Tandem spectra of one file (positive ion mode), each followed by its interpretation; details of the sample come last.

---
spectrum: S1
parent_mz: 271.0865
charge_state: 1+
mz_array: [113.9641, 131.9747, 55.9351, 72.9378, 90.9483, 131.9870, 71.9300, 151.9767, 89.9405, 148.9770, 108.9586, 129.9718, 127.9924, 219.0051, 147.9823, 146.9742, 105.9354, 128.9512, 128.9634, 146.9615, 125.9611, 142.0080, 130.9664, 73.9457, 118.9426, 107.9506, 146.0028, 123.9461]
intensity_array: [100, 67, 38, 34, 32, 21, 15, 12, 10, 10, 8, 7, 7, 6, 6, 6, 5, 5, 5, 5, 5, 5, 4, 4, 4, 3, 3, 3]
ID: Likely iron adduct ion: FeC11H21NO3+. RT 654 s.

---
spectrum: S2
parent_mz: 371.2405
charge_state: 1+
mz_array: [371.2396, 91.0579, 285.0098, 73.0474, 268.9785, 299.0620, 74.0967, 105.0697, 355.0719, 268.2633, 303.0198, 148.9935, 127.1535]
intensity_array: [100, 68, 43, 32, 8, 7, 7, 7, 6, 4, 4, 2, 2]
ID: Reads as siloxane background ion. RT 647 s.

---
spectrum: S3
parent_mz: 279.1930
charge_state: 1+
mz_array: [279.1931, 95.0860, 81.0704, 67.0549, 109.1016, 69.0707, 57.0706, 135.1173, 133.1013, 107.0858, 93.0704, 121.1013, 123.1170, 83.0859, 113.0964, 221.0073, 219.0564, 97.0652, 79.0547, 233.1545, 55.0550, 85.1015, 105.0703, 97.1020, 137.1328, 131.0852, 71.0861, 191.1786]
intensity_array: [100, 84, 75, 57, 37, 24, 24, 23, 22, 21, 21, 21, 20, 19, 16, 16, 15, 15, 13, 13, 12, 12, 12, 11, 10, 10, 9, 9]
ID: Tentative composition C15H28NaO3+. RT 661 s.
Peak formulas, by exact mass: 279.1931 = C15H28NaO3+ precursor; 137.1328 = C10H17+; 135.1173 = C10H15+; 133.1013 = C10H13+; 131.0852 = C10H11+; 123.1170 = C9H15+; 121.1013 = C9H13+; 113.0964 = C7H13O+; 109.1016 = C8H13+; 107.0858 = C8H11+; 105.0703 = C8H9+; 97.1020 = C7H13+; 97.0652 = C6H9O+; 95.0860 = C7H11+; 93.0704 = C7H9+; 85.1015 = C6H13+; 83.0859 = C6H11+; 81.0704 = C6H9+; 79.0547 = C6H7+; 71.0861 = C5H11+; 69.0707 = C5H9+; 67.0549 = C5H7+; 57.0706 = C4H9+; 55.0550 = C4H7+

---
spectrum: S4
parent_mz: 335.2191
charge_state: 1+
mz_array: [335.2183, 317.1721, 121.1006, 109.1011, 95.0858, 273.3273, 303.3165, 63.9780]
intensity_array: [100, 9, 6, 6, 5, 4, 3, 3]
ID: Tentative composition C18H32NaO4+. Another ion of the same compound would help confirm this. RT 666 s.

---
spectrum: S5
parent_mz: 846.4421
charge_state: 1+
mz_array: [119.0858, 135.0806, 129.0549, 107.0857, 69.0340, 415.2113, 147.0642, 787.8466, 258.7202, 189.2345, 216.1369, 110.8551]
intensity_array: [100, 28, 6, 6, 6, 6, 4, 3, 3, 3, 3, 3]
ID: By mass alone: 135.0806 C9H11O+, 129.0549 C6H9O3+, 119.0858 C9H11+, 107.0857 C8H11+, 69.0340 C4H5O+. No formula scored well. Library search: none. RT 659 s.

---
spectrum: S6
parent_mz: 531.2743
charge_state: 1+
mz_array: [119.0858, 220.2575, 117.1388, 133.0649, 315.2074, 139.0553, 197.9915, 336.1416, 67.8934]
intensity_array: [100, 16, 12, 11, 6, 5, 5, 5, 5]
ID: By mass alone: 119.0858 C9H11+, 117.1388 C6H17N2+. No formula scored well. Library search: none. RT 659 s.

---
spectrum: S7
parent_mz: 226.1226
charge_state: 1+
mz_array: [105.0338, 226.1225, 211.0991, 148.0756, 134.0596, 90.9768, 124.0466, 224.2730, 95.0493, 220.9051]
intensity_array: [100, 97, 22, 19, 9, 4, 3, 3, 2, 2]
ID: Likely [4-(dimethylamino)phenyl]-phenylmethanone, CN(C)c1ccc(C(=O)c2ccccc2)cc1 (C15H15NO, [M+H]+). Likely class: Benzene and substituted derivatives. RT 662 s.
Structure candidates for C15H15NO [M+H]+, most likely first: [4-(dimethylamino)phenyl]-phenylmethanone, CN(C)c1ccc(C(=O)c2ccccc2)cc1 (0.71); none of these (0.29)
Peak formulas, by exact mass: 226.1225 = C15H16NO+ precursor; 211.0991 = C14H13NO+•; 148.0756 = C9H10NO+ from *C(=O)c1ccc(N(C)C)cc1; 134.0596 = C8H8NO+ loss of C7H8; 105.0338 = C7H5O+ benzoyl

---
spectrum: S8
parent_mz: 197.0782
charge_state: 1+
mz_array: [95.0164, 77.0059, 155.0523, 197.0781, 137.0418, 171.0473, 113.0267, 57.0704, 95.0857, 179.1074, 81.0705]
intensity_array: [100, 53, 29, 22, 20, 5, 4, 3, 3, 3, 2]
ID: Tentative composition C8H14NaO4+. This spectrum alone may not be enough to confirm it. Some main peaks are unassigned, so the spectrum may be mixed. RT 656 s.

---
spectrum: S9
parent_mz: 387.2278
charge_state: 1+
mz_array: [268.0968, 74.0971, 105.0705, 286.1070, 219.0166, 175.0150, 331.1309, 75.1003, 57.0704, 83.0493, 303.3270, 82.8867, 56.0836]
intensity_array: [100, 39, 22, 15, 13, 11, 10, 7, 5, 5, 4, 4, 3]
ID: Tentative composition C22H31N2O4+. RT 648 s.

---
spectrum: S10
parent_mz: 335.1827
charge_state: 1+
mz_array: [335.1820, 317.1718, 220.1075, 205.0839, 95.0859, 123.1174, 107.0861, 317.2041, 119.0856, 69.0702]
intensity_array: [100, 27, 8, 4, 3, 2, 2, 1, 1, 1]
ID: C17H28NaO5+; most likely C17H28O5 as [M+Na]+. No structure assigned. RT 662 s.

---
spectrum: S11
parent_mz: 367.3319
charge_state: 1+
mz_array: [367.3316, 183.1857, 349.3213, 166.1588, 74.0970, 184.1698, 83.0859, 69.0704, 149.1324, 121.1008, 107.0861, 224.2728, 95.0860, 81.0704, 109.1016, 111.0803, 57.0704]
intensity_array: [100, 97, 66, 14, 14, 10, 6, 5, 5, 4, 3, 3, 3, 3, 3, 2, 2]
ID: Likely 1,13-diazacyclotetracosane-2,14-dione, O=C1CCCCCCCCCCNC(=O)CCCCCCCCCCN1 (C22H42N2O2, [M+H]+). RT 639 s.
Structure candidates for C22H42N2O2 [M+H]+, most likely first: 1,13-diazacyclotetracosane-2,14-dione, O=C1CCCCCCCCCCNC(=O)CCCCCCCCCCN1 (0.76); none of these (0.24)
Peak formulas, by exact mass: 367.3316 = C22H43N2O2+ precursor; 349.3213 = C22H41N2O+ loss of H2O; 184.1698 = C11H22NO+; 183.1857 = C11H23N2+; 166.1588 = C11H20N+; 149.1324 = C11H17+; 83.0859 = C6H11+; 74.0970 = C4H12N+; 69.0704 = C5H9+

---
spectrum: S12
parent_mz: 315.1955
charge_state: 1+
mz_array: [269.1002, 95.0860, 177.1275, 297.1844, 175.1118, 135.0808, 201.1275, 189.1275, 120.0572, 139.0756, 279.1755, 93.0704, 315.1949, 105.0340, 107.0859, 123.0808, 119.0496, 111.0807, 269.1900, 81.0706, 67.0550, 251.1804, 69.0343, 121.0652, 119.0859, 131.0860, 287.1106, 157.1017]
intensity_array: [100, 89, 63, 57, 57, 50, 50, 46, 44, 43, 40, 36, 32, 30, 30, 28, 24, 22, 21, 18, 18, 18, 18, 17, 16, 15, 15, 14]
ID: Composition C20H27O3+; not identified further. RT 653 s.
Peak formulas, by exact mass: 315.1949 = C20H27O3+ precursor; 279.1755 = C20H23O+ loss of 2 H2O; 269.1900 = C19H25O+ loss of CH2O2; 251.1804 = C19H23+ loss of CH2O2 + H2O; 201.1275 = C14H17O+; 189.1275 = C13H17O+; 177.1275 = C12H17O+; 175.1118 = C12H15O+; 157.1017 = C12H13+; 139.0756 = C8H11O2+; 135.0808 = C9H11O+; 131.0860 = C10H11+; 123.0808 = C8H11O+; 121.0652 = C8H9O+; 120.0572 = C8H8O+•; 119.0859 = C9H11+; 119.0496 = C8H7O+; 111.0807 = C7H11O+; 107.0859 = C8H11+; 105.0340 = C7H5O+; 95.0860 = C7H11+; 93.0704 = C7H9+; 81.0706 = C6H9+; 69.0343 = C4H5O+; 67.0550 = C5H7+

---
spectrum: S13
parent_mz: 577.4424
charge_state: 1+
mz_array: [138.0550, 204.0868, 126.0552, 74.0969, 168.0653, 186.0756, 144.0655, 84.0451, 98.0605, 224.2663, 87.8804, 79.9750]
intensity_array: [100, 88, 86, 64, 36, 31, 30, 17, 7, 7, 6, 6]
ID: By mass alone: 144.0655 C6H10NO3+, 138.0550 C7H8NO2+, 126.0552 C6H8NO2+, 98.0605 C5H8NO+, 84.0451 C4H6NO+, 74.0969 C4H12N+. Possible markers: 84.0451 (glutamate or glutamine fragment). No formula scored well. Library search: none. RT 635 s.

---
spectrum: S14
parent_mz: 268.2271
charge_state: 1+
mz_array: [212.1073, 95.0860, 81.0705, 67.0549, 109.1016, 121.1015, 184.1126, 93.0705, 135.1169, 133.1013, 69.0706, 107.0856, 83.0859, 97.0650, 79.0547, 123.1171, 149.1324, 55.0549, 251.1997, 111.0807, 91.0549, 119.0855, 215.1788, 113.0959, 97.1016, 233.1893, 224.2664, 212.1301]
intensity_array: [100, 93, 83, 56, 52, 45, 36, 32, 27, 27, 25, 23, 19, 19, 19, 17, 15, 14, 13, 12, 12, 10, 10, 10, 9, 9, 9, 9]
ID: Tentative composition C16H30NO2+. RT 652 s.
Peak formulas, by exact mass: 149.1324 = C11H17+; 135.1169 = C10H15+; 133.1013 = C10H13+; 123.1171 = C9H15+; 121.1015 = C9H13+; 119.0855 = C9H11+; 113.0959 = C7H13O+; 111.0807 = C7H11O+; 109.1016 = C8H13+; 107.0856 = C8H11+; 97.1016 = C7H13+; 97.0650 = C6H9O+; 95.0860 = C7H11+; 93.0705 = C7H9+; 91.0549 = C7H7+; 83.0859 = C6H11+; 81.0705 = C6H9+; 79.0547 = C6H7+; 69.0706 = C5H9+; 67.0549 = C5H7+; 55.0549 = C4H7+

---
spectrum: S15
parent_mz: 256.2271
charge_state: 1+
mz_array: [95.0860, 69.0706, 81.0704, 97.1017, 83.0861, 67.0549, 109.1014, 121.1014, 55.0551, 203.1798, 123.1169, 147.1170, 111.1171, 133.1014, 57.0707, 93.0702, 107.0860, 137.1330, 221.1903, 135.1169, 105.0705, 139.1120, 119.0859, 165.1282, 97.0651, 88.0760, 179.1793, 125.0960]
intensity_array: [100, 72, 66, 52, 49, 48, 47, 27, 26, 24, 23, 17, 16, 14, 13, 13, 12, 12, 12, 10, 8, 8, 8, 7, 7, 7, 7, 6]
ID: C15H30NO2+; most likely C15H26O2 as [M+NH4]+. No structure assigned. RT 649 s.
Peak formulas, by exact mass: 221.1903 = C15H25O+ loss of H2O + NH3; 203.1798 = C15H23+ loss of 2 H2O + NH3; 179.1793 = C13H23+ loss of C2H7NO2; 139.1120 = C9H15O+; 137.1330 = C10H17+; 135.1169 = C10H15+; 133.1014 = C10H13+; 125.0960 = C8H13O+; 123.1169 = C9H15+; 121.1014 = C9H13+; 119.0859 = C9H11+; 111.1171 = C8H15+; 109.1014 = C8H13+; 107.0860 = C8H11+; 105.0705 = C8H9+; 97.1017 = C7H13+; 97.0651 = C6H9O+; 95.0860 = C7H11+; 93.0702 = C7H9+; 83.0861 = C6H11+; 81.0704 = C6H9+; 69.0706 = C5H9+; 67.0549 = C5H7+; 57.0707 = C4H9+; 55.0551 = C4H7+

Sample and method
Sample origin: Tolypothrix tenuis SAG 94.79
MS platform: Q Exactive HF
Study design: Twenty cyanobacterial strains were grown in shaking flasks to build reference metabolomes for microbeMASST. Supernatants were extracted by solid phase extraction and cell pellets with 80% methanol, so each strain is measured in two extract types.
Setting: shaking flask culture
Extract: solid phase extraction
Material: culture supernatant
Study: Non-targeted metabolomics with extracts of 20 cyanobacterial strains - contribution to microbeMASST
